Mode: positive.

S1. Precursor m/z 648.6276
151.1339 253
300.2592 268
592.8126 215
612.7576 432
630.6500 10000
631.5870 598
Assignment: Tentative composition C42H82NO3+. Some main peaks are unassigned, so the spectrum may be mixed. Eluted at 65.3 min.

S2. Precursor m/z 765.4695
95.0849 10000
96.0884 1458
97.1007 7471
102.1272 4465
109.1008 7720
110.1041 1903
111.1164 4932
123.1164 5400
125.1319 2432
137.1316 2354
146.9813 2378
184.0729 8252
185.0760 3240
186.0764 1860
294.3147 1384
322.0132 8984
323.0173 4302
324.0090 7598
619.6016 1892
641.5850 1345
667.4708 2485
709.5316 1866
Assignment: Small ions: 137.1316 C10H17+, 125.1319 C9H17+, 123.1164 C9H15+, 111.1164 C8H15+, 109.1008 C8H13+, 102.1272 C6H16N+, 97.1007 C7H13+, 95.0849 C7H11+. No formula scored well. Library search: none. Eluted at 64.2 min.

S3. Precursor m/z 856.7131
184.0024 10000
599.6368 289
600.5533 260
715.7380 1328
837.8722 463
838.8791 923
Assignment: Tentative composition C50H99NO7P+. This scan alone may not settle the call. Eluted at 67.5 min.

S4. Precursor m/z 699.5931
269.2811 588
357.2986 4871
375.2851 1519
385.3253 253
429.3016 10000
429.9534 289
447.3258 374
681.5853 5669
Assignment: Candidate ion formulas, none certain: C42H83O5S+, score 0.21. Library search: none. Eluted at 66.8 min.

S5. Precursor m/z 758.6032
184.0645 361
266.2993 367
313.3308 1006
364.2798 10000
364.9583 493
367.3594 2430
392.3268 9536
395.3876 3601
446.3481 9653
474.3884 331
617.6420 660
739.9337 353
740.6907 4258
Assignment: Tentative composition C43H85NO7P+. Eluted at 63.5 min.

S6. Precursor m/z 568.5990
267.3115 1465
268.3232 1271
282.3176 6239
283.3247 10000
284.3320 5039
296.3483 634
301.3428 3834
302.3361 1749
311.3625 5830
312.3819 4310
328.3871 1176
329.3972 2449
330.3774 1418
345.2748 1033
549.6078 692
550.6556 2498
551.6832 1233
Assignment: Tentative composition C37H78NO2+. This scan alone may not settle the call. Eluted at 62.7 min.

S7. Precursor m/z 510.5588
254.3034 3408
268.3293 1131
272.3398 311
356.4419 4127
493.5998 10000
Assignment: The ion is C34H72NO+. This scan alone may not settle the call. Eluted at 66.8 min.

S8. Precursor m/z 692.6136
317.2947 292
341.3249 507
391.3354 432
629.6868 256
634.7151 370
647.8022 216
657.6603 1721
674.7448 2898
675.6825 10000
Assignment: Reads as inorganic or metal-containing ion. Eluted at 65.8 min.

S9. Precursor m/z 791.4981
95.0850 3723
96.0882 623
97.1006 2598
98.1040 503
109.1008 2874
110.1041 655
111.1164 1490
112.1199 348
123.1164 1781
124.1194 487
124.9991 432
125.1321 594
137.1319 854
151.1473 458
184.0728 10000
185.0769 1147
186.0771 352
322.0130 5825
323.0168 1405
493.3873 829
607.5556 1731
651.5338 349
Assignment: Small ions: 137.1319 C10H17+, 125.1321 C9H17+, 123.1164 C9H15+, 111.1164 C8H15+, 109.1008 C8H13+, 97.1006 C7H13+, 95.0850 C7H11+. No formula scored well. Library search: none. Eluted at 66.0 min.

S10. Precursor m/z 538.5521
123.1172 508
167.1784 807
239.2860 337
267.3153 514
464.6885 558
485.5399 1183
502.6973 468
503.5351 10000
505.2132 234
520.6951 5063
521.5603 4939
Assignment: Reads as inorganic or metal-containing ion. Eluted at 63.3 min.

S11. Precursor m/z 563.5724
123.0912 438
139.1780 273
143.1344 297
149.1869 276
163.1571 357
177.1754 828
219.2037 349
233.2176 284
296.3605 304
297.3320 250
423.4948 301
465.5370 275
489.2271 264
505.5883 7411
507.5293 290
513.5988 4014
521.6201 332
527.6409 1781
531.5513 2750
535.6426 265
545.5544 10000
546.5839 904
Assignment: The ion is C38H75O2+. This scan alone may not settle the call. Eluted at 66.1 min.

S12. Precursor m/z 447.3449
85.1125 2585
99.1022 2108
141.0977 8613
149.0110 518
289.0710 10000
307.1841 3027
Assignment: Tentative composition C28H47O4+. Some main peaks are unassigned, so the spectrum may be mixed. Eluted at 66.4 min.

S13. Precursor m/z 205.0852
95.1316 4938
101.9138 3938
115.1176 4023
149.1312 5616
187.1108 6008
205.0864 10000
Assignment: Tentative composition C12H13O3+. This scan alone may not settle the call. Eluted at 64.5 min.

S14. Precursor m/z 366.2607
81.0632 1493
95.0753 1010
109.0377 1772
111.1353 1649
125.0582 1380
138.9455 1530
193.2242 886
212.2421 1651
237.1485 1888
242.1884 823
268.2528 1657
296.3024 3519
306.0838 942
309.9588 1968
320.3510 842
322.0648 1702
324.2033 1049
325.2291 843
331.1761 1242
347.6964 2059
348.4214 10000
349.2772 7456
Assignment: Tentative composition C21H36NO4+. This scan alone may not settle the call. Eluted at 63.4 min.

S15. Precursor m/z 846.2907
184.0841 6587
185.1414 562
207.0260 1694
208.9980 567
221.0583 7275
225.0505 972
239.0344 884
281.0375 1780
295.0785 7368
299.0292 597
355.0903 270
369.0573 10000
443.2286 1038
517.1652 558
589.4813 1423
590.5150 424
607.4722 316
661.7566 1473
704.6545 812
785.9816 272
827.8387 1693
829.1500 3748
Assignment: Reads as siloxane background ion. This scan alone may not settle the call. Eluted at 67.5 min.

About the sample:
Source: Homo sapiens
MS platform: LTQ Orbitrap Velos
Material: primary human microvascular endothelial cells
Treatment: icMERS-CoV infection
Method: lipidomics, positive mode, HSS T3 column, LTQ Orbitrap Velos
Extract: MPLEx chloroform phase (lipids)
Time: 24 h
Title: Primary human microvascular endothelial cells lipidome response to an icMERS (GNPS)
